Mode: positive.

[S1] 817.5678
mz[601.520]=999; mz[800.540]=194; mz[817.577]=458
Tentative composition C46H83NaO8P+. Another ion of the same compound would help confirm this. Confidence 0.59. Observed at 5.9 min.

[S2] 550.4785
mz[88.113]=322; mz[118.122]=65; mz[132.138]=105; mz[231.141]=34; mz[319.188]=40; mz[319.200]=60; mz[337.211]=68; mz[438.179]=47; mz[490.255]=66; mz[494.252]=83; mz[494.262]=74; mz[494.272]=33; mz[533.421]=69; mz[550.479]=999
Low-mass fragments fit 132.138 C7H18NO+, 118.122 C6H16NO+, 88.113 C5H14N+. Observed at 5.0 min.

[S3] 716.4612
mz[162.956]=27 (C2H5KO4P+); mz[184.073]=89; mz[495.431]=6; mz[533.394]=16; mz[601.518]=6; mz[657.387]=197 (C33H63KO8P+); mz[716.462]=999 (precursor)
A weak lead: PC 28:0, C36H72NO8P, [M+K]+. Confidence 0.62. Observed at 5.2 min.

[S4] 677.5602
mz[184.073]=330 (C5H15NO4P+); mz[677.556]=999 (precursor)
Likely the lipid SM 32:0;O2 (C37H77N2O6P, [M+H]+). Confidence 0.82. Observed at 5.3 min.

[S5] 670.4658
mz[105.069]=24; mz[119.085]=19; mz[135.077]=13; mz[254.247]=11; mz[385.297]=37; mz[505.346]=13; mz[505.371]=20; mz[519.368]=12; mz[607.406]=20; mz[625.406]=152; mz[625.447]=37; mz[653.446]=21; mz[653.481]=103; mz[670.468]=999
Mass differences fit CH3NO to 625.447, C2H7N to 625.406. Observed at 4.9 min.

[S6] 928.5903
mz[651.533]=999; mz[911.562]=209 (C49H84O13P+); mz[928.587]=276 (precursor)
A weak lead: PI 40:6, C49H83O13P, [M+NH4]+. Confidence 0.58. Observed at 5.9 min.

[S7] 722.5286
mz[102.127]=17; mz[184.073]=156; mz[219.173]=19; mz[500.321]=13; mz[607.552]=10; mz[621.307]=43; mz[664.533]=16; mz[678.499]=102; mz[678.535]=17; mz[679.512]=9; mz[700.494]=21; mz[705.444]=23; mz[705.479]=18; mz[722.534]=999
Mass differences fit CO2 to 678.535. Low-mass fragments fit 102.127 C6H16N+. Observed at 5.1 min.

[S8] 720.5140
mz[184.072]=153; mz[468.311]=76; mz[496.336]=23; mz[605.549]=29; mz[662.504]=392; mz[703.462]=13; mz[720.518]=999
Tentative formulas, best first: C36H76NNaO9P+ (86% of fragment height). Observed at 5.0 min.

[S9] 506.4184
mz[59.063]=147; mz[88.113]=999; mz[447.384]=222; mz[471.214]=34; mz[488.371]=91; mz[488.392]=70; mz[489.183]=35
Tentative formulas, best first: C31H56NO4+ (49% of fragment height). Low-mass fragments fit 88.113 C5H14N+. Observed at 4.8 min.

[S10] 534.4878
mz[88.113]=999; mz[102.123]=32; mz[219.167]=79; mz[256.262]=278 (C16H34NO+); mz[327.267]=58; mz[397.040]=107; mz[427.083]=44; mz[447.360]=45; mz[447.384]=371 (C29H51O3+); mz[474.281]=70; mz[516.410]=49; mz[517.196]=49
Tentative composition C34H64NO3+. Confidence 0.66. Observed at 4.8 min.

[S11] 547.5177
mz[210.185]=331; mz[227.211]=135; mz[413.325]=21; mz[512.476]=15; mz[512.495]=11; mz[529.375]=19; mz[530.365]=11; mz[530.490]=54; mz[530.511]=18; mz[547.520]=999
Tentative formulas, best first: C35H67N2O2+ (59% of fragment height). If C35H67N2O2+: fragments: 530.490 C35H64NO2+, 227.211 C13H27N2O+, 210.185 C13H24NO+. Mass differences fit NH3 to 530.490. Observed at 5.3 min.

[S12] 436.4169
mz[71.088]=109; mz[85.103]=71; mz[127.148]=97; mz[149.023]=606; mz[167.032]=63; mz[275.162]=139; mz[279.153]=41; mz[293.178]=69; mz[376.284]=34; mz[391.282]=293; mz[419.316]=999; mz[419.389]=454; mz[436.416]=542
Mass differences fit NH3 to 419.389. Low-mass fragments fit 127.148 C9H19+. Observed at 4.8 min.

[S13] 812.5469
mz[192.138]=69 (C12H18NO+); mz[311.257]=241 (C19H35O3+); mz[335.257]=359 (C21H35O3+); mz[337.272]=800 (C21H37O3+); mz[361.272]=671 (C23H37O3+); mz[363.289]=380 (C23H39O3+); mz[387.286]=230 (C25H39O3+); mz[535.475]=85; mz[595.464]=79; mz[596.473]=579; mz[759.498]=87 (C44H72O8P+); mz[777.503]=267 (C44H74O9P+); mz[795.518]=812 (C44H76O10P+); mz[812.542]=999 (precursor)
C44H79NO10P+; most likely C44H75O10P as [M+NH4]+. No structure assigned. Likely class: Glycerophospholipids. Confidence 0.87. Observed at 4.7 min.

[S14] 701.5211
mz[146.982]=119; mz[184.073]=999 (C5H15NO4P+); mz[495.443]=30; mz[496.441]=183; mz[517.420]=62; mz[518.424]=346; mz[641.415]=64; mz[642.418]=632
Likely the lipid LPC 30:4 (C38H70NO7P, [M+NH4]+). Confidence 0.72. Observed at 5.2 min.

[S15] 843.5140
mz[339.287]=18; mz[407.254]=25; mz[457.232]=19; mz[459.244]=36; mz[505.232]=135; mz[507.230]=15 (C21H41NaO10P+); mz[577.520]=106; mz[625.505]=14; mz[642.400]=24; mz[700.479]=21; mz[702.500]=13; mz[728.492]=23; mz[826.540]=20; mz[843.512]=999 (precursor)
C46H77NaO10P+; most likely C46H77O10P as [M+Na]+. No structure assigned. Likely class: Glycerophospholipids. Confidence 0.87. Observed at 5.1 min.

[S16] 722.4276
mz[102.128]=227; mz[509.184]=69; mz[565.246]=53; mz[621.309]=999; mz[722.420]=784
Tentative formulas, best first: C35H64NO14+ (96% of fragment height). Low-mass fragments fit 102.128 C6H16N+. Observed at 4.6 min.

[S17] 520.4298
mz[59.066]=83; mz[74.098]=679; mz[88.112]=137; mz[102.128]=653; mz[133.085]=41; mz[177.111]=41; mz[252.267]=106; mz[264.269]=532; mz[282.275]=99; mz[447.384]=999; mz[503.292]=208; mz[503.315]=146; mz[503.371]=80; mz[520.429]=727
Low-mass fragments fit 102.128 C6H16N+, 88.112 C5H14N+, 74.098 C4H12N+. Observed at 4.8 min.

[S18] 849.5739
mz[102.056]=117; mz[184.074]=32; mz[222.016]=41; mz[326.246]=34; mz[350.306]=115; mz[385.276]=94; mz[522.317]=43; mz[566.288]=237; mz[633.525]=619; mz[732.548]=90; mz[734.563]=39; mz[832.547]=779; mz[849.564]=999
Mass differences fit NH3 to 832.547. Low-mass fragments fit 102.056 C4H8NO2+. Observed at 5.9 min.

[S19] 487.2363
mz[147.019]=102; mz[165.034]=50; mz[203.130]=32; mz[229.003]=31; mz[231.142]=44; mz[361.096]=147 (C15H23O6P2+); mz[417.158]=999 (C19H31O6P2+); mz[427.352]=78; mz[487.238]=559 (precursor)
C24H41O6P2+; most likely C24H40O6P2 as [M+H]+. No structure assigned. Confidence 0.77. Observed at 5.1 min.
Chance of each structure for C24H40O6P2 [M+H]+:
- CC(C)(C)COP1OCC2(CO1)COP(Oc1ccc(C(C)(C)C)cc1C(C)(C)C)OC2 (in silico): 0.20
- other: 0.80

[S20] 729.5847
mz[184.073]=276 (C5H15NO4P+); mz[587.501]=16; mz[588.501]=166; mz[670.431]=9; mz[711.575]=11 (C41H80N2O5P+); mz[729.586]=999 (precursor)
A weak lead: SM 36:2;O2, C41H81N2O6P, [M+H]+. Confidence 0.62. Observed at 6.2 min.

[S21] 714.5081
mz[184.072]=80 (C5H15NO4P+); mz[573.486]=999 (C37H65O4+); mz[706.533]=127; mz[714.512]=944 (precursor)
Tentative composition C39H73NO8P+. Confidence 0.82. Observed at 5.8 min.

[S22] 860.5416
mz[59.063]=36; mz[577.516]=999; mz[583.507]=51; mz[700.494]=196; mz[702.503]=42; mz[756.436]=31; mz[784.587]=33; mz[802.534]=56; mz[843.512]=404 (C46H77NaO10P+)
Tentative composition C46H80NNaO10P+. Another ion of the same compound would help confirm this. Confidence 0.87. Observed at 5.1 min.

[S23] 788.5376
mz[184.073]=35 (C5H15NO4P+); mz[603.536]=733 (C39H71O4+); mz[647.501]=310 (C36H72O7P+); mz[730.541]=81; mz[788.539]=999 (precursor)
C42H79NO10P+; most likely C42H78NO10P as [M+H]+. No structure assigned. This scan alone may not settle the call. Confidence 0.75. Observed at 5.9 min.

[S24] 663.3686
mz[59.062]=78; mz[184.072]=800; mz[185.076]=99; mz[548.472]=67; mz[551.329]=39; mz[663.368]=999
Tentative composition C35H57N2O6P2+. Another ion of the same compound would help confirm this. Observed at 5.1 min.

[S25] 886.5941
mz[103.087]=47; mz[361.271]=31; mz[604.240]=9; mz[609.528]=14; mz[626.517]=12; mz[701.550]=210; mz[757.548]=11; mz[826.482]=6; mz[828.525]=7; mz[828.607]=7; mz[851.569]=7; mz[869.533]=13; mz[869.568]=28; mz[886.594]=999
Mass differences fit NH3 to 869.568. Low-mass fragments fit 103.087 C4H11N2O+. Observed at 5.7 min.

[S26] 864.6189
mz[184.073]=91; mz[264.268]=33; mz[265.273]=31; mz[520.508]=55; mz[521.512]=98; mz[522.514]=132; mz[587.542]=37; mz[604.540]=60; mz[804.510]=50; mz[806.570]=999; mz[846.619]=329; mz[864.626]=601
Tentative composition C46H88NO13+. What was isolated is the M+2 isotope of that ion. Confidence 0.55. Observed at 5.8 min.

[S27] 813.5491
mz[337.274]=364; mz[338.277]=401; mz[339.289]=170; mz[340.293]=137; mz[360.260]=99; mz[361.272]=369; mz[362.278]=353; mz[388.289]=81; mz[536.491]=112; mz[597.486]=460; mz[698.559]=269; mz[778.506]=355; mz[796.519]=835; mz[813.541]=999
Tentative composition C44H79NO10P+. What was isolated is the M+1 isotope of that ion. Confidence 0.71. Observed at 4.9 min.

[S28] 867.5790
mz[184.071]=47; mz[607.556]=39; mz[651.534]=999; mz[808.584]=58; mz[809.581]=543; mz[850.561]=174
Tentative composition C46H84NaO13+. Another ion of the same compound would help confirm this. Confidence 0.61. Observed at 6.0 min.

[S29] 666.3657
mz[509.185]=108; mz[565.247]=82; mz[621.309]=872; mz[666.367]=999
Tentative formulas, best first: C31H56NO14+ (100% of fragment height). Mass differences fit C2H7N to 621.309. Observed at 4.7 min.

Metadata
Study design: Glioblastoma stem-like cells (GSC 8-11) were transduced with lentiviral shRNA against ACADM (two hairpins) or a scrambled control to see how lipid levels change when ACADM is knocked down. Each sample was split into four replicates for lipidomics.
Run type: pooled QC
Data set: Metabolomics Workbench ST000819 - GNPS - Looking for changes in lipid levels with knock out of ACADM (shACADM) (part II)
